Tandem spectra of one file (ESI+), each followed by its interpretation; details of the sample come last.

{"title": "S1", "pepmass": 195.1025, "peakList": [[91.056,51,"C7H7+"],[93.035,85,"C6H5O+"],[103.055,120,"C8H7+ (loss of C3H8O3)"],[105.046,56],[105.072,42,"C8H9+ (loss of C3H6O3)"],[107.050,76,"C7H7O+ (loss of C4H8O2)"],[109.029,30],[111.045,200,"C6H7O2+ (loss of C5H8O)"],[120.058,35],[135.043,48,"C8H7O2+ (loss of C3H8O)"],[135.080,34],[138.066,50],[139.040,1000,"C7H7O3+ (loss of C4H8)"],[140.044,48],[147.044,38],[154.063,915]]}
Call: Ion formula C11H15O3+; adduct and structure open. Class: Phenols. (p = 1.00). tR 308 s.

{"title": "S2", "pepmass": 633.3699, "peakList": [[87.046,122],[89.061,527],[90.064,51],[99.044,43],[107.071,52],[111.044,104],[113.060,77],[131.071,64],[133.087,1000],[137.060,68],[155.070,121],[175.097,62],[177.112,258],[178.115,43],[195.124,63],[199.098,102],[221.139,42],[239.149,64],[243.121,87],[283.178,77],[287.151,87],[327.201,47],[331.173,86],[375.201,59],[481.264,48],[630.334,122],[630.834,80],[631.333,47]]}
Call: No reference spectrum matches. No formula scored well. Low-mass fragments fit 89.061 C4H9O2+, 87.046 C4H7O2+. Possible markers: 89.061 (polyethylene glycol unit). tR 264 s.

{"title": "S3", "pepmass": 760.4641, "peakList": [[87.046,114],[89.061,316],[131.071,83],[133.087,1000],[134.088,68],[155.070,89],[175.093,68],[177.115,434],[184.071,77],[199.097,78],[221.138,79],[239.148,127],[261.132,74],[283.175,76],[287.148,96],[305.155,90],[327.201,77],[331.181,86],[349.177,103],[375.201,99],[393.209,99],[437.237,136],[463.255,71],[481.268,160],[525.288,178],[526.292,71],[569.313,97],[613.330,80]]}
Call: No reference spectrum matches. No formula scored well. Low-mass fragments fit 89.061 C4H9O2+, 87.046 C4H7O2+. Possible markers: 89.061 (polyethylene glycol unit). tR 275 s.

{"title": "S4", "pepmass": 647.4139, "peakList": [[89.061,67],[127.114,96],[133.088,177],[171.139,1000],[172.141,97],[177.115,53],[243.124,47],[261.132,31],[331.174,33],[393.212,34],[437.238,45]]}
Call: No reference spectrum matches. No formula scored well. Low-mass fragments fit 127.114 C8H15O+, 89.061 C4H9O2+. tR 355 s.

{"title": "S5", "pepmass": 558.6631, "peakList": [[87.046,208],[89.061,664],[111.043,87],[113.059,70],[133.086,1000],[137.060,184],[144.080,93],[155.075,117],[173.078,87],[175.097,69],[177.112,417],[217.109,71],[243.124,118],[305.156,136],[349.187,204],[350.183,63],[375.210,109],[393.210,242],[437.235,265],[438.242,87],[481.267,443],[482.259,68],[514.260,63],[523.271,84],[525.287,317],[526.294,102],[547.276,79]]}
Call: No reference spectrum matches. No formula scored well. Low-mass fragments fit 89.061 C4H9O2+, 87.046 C4H7O2+. Possible markers: 89.061 (polyethylene glycol unit). tR 279 s.

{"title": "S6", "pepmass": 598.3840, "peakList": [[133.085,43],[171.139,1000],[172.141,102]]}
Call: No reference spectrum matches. Ranked ion formulas (unconfirmed): C28H56NO12+ (67% of fragment height). tR 361 s.

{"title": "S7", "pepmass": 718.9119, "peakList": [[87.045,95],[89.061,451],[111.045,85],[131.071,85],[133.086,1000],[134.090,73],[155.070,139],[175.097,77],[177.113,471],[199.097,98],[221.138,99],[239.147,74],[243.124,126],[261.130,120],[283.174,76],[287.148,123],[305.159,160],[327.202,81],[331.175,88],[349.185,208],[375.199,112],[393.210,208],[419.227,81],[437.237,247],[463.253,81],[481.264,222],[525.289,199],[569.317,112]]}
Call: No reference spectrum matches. No formula scored well. Low-mass fragments fit 89.061 C4H9O2+, 87.045 C4H7O2+. Possible markers: 89.061 (polyethylene glycol unit). tR 269 s.

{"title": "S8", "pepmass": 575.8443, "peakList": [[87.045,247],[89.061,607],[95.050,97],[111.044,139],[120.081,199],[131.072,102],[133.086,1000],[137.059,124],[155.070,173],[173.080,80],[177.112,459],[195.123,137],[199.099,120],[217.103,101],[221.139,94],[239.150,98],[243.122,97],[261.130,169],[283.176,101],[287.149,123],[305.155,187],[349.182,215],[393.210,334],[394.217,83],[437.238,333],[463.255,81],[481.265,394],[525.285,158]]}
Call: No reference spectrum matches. No formula scored well. Low-mass fragments fit 89.061 C4H9O2+, 87.045 C4H7O2+. Possible markers: 89.061 (polyethylene glycol unit). tR 258 s.

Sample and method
Source given for the study: food metagenome
MS platform: maXis
Preparation in this study: Standard ethanol extraction; C18 reversed-phase UHPLC; Bruker maXis Impact Q-TOF, positive polarity data-dependent MS/MS.
Sample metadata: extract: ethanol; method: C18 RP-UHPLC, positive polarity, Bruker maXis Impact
Project: GFOP - Food - Plate5 meat
Keywords: Global FoodOmics, food, metabolome, meat, raw, microbiome
MassIVE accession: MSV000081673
